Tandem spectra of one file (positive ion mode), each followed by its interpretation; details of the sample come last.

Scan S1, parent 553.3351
84.0433   2; 86.0957   7 (C5H12N+); 98.0583   2; 120.0799   4; 130.0483   8; 136.0751   2; 147.0763   18 (C5H11N2O3+); 169.1327   4 (C9H17N2O+); 183.1489   11 (C10H19N2O+); 197.1261   3; 211.1432   14 (C11H19N2O2+); 212.1390   2; 227.1020   5; 244.1293   100 (C10H18N3O4+); 245.1269   12 (C14H17N2O2+); 292.2021   2; 310.2125   7 (C16H28N3O3+); 343.1965   5 (C15H27N4O5+); 407.2682   2; 440.2542   3; 553.3344   65 (precursor)
ID: [M+H]+ of C26H44N6O7; a weak lead is CC(C)CC(N)C(=O)N1CCCC1C(=O)NC(C(=O)N1CCCC1C(=O)NC(CCC(N)=O)C(=O)O)C(C)C or something close to it. Observed at 143 s.
Structure candidates for C26H44N6O7 [M+H]+, most likely first: CC(C)CC(N)C(=O)N1CCCC1C(=O)NC(C(=O)N1CCCC1C(=O)NC(CCC(N)=O)C(=O)O)C(C)C (53%); CCC(C)C(N)C(=O)N1CCCC1C(=O)NC(C(=O)N1CCCC1C(=O)NC(CCC(N)=O)C(=O)O)C(C)C (in silico) (7%); other (40%)

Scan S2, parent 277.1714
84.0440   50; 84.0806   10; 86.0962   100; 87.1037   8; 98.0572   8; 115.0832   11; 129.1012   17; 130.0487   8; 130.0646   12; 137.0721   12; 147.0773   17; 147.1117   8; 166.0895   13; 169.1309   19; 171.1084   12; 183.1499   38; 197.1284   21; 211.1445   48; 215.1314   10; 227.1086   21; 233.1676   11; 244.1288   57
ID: Fragments with one fitting formula: 130.0646 C9H8N+, 86.0962 C5H12N+, 84.0806 C5H10N+. Commonly read as 86.0962 (leucine or isoleucine immonium), though other structures fit. Observed at 143 s.

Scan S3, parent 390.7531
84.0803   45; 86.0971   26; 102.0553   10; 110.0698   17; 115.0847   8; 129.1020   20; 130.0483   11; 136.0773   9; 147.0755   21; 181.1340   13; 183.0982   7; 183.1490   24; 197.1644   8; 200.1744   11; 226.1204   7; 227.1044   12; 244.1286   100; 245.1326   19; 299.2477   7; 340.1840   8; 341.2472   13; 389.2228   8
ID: Fragments with one fitting formula: 147.0755 C5H11N2O3+, 102.0553 C4H8NO2+, 86.0971 C5H12N+, 84.0803 C5H10N+. Commonly read as 86.0971 (leucine or isoleucine immonium), 84.0803 (lysine or pipecolate immonium), though other structures fit. Observed at 143 s.

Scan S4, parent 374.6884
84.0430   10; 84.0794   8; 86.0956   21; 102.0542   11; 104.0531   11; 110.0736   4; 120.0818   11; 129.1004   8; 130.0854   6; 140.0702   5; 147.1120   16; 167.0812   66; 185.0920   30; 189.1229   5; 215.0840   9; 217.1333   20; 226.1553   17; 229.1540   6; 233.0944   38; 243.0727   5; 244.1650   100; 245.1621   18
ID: Fragments with one fitting formula: 147.1120 C6H15N2O2+, 102.0542 C4H8NO2+, 86.0956 C5H12N+, 84.0794 C5H10N+. Commonly read as 86.0956 (leucine or isoleucine immonium), though other structures fit. Observed at 146 s.

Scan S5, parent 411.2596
84.0792   8; 86.0949   11; 110.0711   8 (C5H8N3+); 112.1126   6 (C7H14N+); 116.0714   5 (C5H10NO2+); 120.0800   5; 127.0822   5; 129.0983   5; 153.1013   25 (C8H13N2O+); 155.0846   4 (C12H11+); 169.1357   12; 181.0961   8 (C9H13N2O2+); 197.1299   21; 215.1395   100 (C10H19N2O3+); 216.1443   9; 226.1142   5; 244.1309   4; 280.1649   5 (C14H22N3O3+); 294.1790   6 (C15H24N3O3+); 298.1772   42; 299.1747   5 (C18H23N2O2+); 411.2615   21 (precursor)
ID: Likely formula C20H34N4O5 ([M+H]+, ion C20H35N4O5+). Observed at 147 s.

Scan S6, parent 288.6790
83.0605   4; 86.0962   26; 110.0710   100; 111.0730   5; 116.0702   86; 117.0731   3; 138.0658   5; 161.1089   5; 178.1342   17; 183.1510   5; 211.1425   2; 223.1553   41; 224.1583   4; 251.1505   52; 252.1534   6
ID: Fragments with one fitting formula: 86.0962 C5H12N+. Commonly read as 86.0962 (leucine or isoleucine immonium), though other structures fit. Observed at 150 s.

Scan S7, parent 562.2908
86.0962   6 (C5H12N+); 104.0521   12 (C4H10NS+); 120.0795   4; 129.1030   3; 130.0857   10 (C6H12NO2+); 136.0741   2; 141.0650   4; 157.0970   3; 175.1075   9 (C7H15N2O3+); 185.0917   11 (C8H13N2O3+); 203.1028   9 (C8H15N2O4+); 229.1546   100 (C11H21N2O3+); 230.1564   10; 316.1310   12 (C13H22N3O4S+); 334.1442   2; 359.1929   2; 360.1950   15 (C16H30N3O4S+); 361.1981   3; 431.1985   2; 562.2881   2 (precursor)
ID: Likely formula C24H43N5O8S ([M+H]+, ion C24H44N5O8S+). Observed at 150 s.

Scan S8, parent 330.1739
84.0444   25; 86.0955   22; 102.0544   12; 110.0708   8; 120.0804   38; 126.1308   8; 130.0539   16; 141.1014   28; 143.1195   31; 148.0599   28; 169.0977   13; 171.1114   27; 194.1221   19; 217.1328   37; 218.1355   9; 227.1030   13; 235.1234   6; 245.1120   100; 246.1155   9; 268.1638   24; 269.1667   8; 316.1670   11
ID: Fragments with one fitting formula: 102.0544 C4H8NO2+, 86.0955 C5H12N+, 84.0444 C4H6NO+. Commonly read as 86.0955 (leucine or isoleucine immonium), 84.0444 (glutamate or glutamine fragment), though other structures fit. Observed at 151 s.

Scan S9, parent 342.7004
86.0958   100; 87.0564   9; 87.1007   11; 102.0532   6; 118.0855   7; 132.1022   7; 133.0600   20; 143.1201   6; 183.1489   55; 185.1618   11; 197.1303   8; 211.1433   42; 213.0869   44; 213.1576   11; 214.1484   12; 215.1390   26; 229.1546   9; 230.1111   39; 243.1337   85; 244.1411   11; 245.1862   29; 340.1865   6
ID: Fragments with one fitting formula: 132.1022 C6H14NO2+, 118.0855 C5H12NO2+, 86.0958 C5H12N+. Commonly read as 86.0958 (leucine or isoleucine immonium), though other structures fit. Observed at 151 s.

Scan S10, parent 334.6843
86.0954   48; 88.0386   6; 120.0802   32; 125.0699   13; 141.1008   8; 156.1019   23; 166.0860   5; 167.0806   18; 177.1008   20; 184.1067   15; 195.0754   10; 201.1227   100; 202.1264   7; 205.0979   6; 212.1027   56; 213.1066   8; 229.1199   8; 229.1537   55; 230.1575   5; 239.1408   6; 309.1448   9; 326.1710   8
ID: Fragments with one fitting formula: 88.0386 C3H6NO2+, 86.0954 C5H12N+. Commonly read as 86.0954 (leucine or isoleucine immonium), though other structures fit. Observed at 153 s.

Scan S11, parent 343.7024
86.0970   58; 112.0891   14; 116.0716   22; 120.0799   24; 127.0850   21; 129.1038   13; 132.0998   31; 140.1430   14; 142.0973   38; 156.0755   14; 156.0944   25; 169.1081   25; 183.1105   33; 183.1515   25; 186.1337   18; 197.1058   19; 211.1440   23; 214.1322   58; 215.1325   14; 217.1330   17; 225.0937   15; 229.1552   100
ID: Fragments with one fitting formula: 140.1430 C9H18N+, 86.0970 C5H12N+. Commonly read as 86.0970 (leucine or isoleucine immonium), though other structures fit. Observed at 154 s.

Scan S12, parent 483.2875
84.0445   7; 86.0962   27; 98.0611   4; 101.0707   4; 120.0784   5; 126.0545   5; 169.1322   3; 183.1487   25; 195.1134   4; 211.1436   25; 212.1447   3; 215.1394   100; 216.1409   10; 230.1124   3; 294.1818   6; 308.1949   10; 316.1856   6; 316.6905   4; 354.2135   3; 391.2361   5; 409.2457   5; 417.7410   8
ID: Fragments with one fitting formula: 86.0962 C5H12N+, 84.0445 C4H6NO+. Commonly read as 86.0962 (leucine or isoleucine immonium), though other structures fit. Observed at 156 s.

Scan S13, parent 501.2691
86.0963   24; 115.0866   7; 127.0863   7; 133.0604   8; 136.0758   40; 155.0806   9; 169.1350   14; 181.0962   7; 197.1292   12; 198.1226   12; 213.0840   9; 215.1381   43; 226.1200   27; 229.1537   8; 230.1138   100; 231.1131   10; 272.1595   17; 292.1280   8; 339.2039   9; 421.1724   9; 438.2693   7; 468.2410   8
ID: Fragments with one fitting formula: 115.0866 C5H11N2O+, 86.0963 C5H12N+. Commonly read as 86.0963 (leucine or isoleucine immonium), though other structures fit. Observed at 158 s.

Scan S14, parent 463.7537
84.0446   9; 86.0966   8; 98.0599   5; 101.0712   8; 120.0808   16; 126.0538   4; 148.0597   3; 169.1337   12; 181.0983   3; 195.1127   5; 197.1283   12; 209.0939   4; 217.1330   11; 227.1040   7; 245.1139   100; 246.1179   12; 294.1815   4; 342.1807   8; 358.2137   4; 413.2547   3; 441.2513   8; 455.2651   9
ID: Fragments with one fitting formula: 101.0712 C4H9N2O+, 86.0966 C5H12N+, 84.0446 C4H6NO+. Observed at 160 s.

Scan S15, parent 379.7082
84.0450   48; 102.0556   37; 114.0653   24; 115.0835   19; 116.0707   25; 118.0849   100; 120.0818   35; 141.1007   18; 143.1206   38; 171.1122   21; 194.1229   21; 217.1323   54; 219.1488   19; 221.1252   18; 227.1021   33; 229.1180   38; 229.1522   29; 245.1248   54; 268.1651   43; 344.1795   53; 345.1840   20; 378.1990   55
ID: Fragments with one fitting formula: 118.0849 C5H12NO2+, 116.0707 C5H10NO2+, 102.0556 C4H8NO2+, 84.0450 C4H6NO+. Commonly read as 84.0450 (glutamate or glutamine fragment), though other structures fit. Observed at 162 s.

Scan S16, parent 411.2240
84.0432   62 (C4H6NO+); 86.0959   30 (C5H12N+); 102.0554   32 (C4H8NO2+); 116.0693   24 (C5H10NO2+); 127.0854   24 (C6H11N2O+); 129.0640   14; 155.0806   17 (C7H11N2O2+); 156.0858   11; 167.0802   19 (C8H11N2O2+); 169.1329   100 (C9H17N2O+); 181.0958   10 (C9H13N2O2+); 195.0781   26 (C12H9N3+•); 197.1288   63 (C10H17N2O2+); 213.0858   45 (C9H13N2O4+); 215.1377   64 (C10H19N2O3+); 241.0818   56 (C10H13N2O5+); 272.1610   34; 310.2122   18 (C16H28N3O3+); 338.1333   29 (C15H20N3O6+ loss of C4H11N); 367.2356   52 (C18H31N4O4+ loss of CO2); 368.2366   16; 409.2041   22
ID: Likely formula C19H30N4O6 ([M+H]+, ion C19H31N4O6+). This scan alone may not settle the call. Observed at 164 s.

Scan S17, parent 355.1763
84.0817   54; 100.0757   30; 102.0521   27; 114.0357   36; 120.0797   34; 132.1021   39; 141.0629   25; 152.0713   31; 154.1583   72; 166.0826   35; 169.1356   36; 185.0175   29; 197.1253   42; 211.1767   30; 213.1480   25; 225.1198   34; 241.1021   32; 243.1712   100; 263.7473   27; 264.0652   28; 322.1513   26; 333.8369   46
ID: Fragments with one fitting formula: 154.1583 C10H20N+, 152.0713 C8H10NO2+, 84.0817 C5H10N+. Commonly read as 84.0817 (lysine or pipecolate immonium), though other structures fit. Observed at 165 s.

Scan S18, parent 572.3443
84.0436   14 (C4H6NO+); 86.0954   46 (C5H12N+); 110.0707   19 (C5H8N3+); 116.0700   72 (C5H10NO2+); 120.0825   27; 127.0875   18 (C6H11N2O+); 142.0826   14; 169.1333   32 (C9H17N2O+); 183.1474   13; 187.1084   55 (C8H15N2O3+); 197.1278   63 (C10H17N2O2+); 198.1300   15; 215.1034   24 (C9H15N2O4+); 217.1336   46 (C13H17N2O+); 229.1530   16 (C11H21N2O3+); 230.1142   21; 245.1276   24 (C14H17N2O2+); 279.1745   15 (C20H23O+); 376.2193   46; 473.2758   99 (C25H37N4O5+ loss of C5H9NO); 474.2811   41; 572.3459   100 (precursor)
ID: [M+H]+ of C30H45N5O6; a weak lead is CC(C)CC(NC(=O)C(Cc1ccccc1)NC(=O)C1CCCN1C(=O)C1CCCN1C(=O)C(N)C(C)C)C(=O)O or something close to it. Observed at 166 s.
Structure candidates for C30H45N5O6 [M+H]+, most likely first: CC(C)CC(NC(=O)C(Cc1ccccc1)NC(=O)C1CCCN1C(=O)C1CCCN1C(=O)C(N)C(C)C)C(=O)O (18%); CCC(C)C(NC(=O)C(Cc1ccccc1)NC(=O)C1CCCN1C(=O)C1CCCN1C(=O)C(N)C(C)C)C(=O)O (in silico) (3%); other (79%)

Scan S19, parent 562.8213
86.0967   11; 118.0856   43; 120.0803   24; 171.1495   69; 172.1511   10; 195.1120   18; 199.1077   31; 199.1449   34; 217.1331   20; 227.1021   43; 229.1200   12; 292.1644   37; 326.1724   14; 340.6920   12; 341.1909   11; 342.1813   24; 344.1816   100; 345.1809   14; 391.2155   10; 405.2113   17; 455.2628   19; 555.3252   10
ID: Fragments with one fitting formula: 171.1495 C9H19N2O+, 118.0856 C5H12NO2+, 86.0967 C5H12N+. Observed at 169 s.

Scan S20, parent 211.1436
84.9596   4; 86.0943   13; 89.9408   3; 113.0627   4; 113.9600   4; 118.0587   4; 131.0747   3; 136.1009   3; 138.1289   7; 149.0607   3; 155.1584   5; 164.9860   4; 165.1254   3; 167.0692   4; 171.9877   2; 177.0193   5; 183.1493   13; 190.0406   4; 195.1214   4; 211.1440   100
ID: Likely formula C11H18N2O2 ([M+H]+, ion C11H19N2O2+). Observed at 175 s.

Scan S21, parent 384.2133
91.0538   10 (C7H7+); 116.0800   10; 130.0552   9; 132.1001   9; 139.0442   12; 153.0110   13; 198.1111   12 (C10H16NO3+); 207.1159   22 (C16H15+); 215.1179   9; 215.1415   43 (C15H19O+); 216.1429   11; 228.0947   13; 231.1705   16 (C11H23N2O3+); 239.1486   17 (C10H23O6+); 267.1378   100 (C16H17N3O+•); 268.1371   27; 295.1530   17 (C16H23O5+ loss of C2H7N3O); 311.2332   11; 338.2086   19 (C17H28N3O4+ loss of CH2O2); 341.6815   11; 366.1201   14; 382.1737   15
ID: Likely formula C18H29N3O6 ([M+H]+, ion C18H30N3O6+). This scan alone may not settle the call. Observed at 176 s.

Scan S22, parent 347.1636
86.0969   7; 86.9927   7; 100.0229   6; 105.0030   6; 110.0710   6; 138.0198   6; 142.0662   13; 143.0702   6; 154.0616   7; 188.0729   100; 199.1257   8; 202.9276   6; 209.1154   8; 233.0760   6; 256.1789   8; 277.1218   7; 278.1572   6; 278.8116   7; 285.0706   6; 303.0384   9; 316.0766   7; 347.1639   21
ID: Fragments with one fitting formula: 86.0969 C5H12N+. Observed at 178 s.

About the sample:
Organism listed for the study: Homo sapiens
MS platform: maXis
Strain: Lactobacillus gasseri SJ-9E-US
Extract: SPE, 100% methanol elution
Setting: aerobic
Method: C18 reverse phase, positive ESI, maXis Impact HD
Material: culture supernatant
Medium: reinforced clostridial medium
Dataset: HMP cultures full set
Keywords: bacteria, cultures, gut
Repository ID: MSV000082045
